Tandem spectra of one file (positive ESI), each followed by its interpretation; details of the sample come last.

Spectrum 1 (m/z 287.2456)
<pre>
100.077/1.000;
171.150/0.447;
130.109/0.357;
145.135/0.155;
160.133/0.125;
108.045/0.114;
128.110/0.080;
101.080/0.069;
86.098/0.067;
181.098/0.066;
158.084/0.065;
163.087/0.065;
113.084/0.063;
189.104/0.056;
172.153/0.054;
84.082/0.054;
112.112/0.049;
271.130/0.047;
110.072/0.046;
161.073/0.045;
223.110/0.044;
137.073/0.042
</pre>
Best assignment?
By mass alone: 145.135 C7H17N2O+, 100.077 C5H10NO+, 86.098 C5H12N+, 84.082 C5H10N+. Formula: undetermined. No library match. RT = 0.2 min

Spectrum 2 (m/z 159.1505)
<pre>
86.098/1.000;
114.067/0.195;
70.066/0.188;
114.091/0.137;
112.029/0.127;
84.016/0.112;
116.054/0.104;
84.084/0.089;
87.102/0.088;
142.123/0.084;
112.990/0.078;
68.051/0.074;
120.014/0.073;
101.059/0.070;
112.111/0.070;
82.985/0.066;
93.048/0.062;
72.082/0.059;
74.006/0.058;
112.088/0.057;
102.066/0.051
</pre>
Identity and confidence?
Ion formula probably C8H19N2O+. This scan alone may not settle the call. Some main peaks are unassigned, so the spectrum may be mixed. RT = 0.3 min

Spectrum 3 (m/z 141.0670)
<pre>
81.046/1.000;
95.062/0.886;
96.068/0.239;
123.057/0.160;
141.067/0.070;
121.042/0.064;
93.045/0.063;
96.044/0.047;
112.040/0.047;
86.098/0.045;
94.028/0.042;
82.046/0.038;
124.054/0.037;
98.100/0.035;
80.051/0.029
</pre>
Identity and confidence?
[M+H]+ of C6H8N2O2; best candidate, uncertain: imidazole propionate, O=C(O)CCc1c[nH]cn1. Likely class: Azoles. Confidence 0.70. RT = 0.3 min.
Candidates for C6H8N2O2 [M+H]+, with the chance of each: imidazole propionate, O=C(O)CCc1c[nH]cn1: 0.70; other: 0.30
Assigned peaks: m/z 81.046 C4H5N2+ loss of C2H4O2; m/z 93.045 C5H5N2+ loss of CH4O2; m/z 95.062 C5H7N2+ loss of CH2O2; m/z 112.040 C5H6NO2+ loss of CH3N; m/z 123.057 C6H7N2O+ loss of H2O; m/z 141.067 precursor

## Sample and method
Organism listed for the study: Homo sapiens
Acquired on: maXis
Study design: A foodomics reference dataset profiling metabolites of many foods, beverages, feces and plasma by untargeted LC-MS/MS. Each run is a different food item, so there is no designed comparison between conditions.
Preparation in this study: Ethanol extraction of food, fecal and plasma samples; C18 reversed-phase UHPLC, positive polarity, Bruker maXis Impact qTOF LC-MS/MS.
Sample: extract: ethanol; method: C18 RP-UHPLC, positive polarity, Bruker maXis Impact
Dataset: CIAO C18-LC-MS/MS Positive Polarity
Accession: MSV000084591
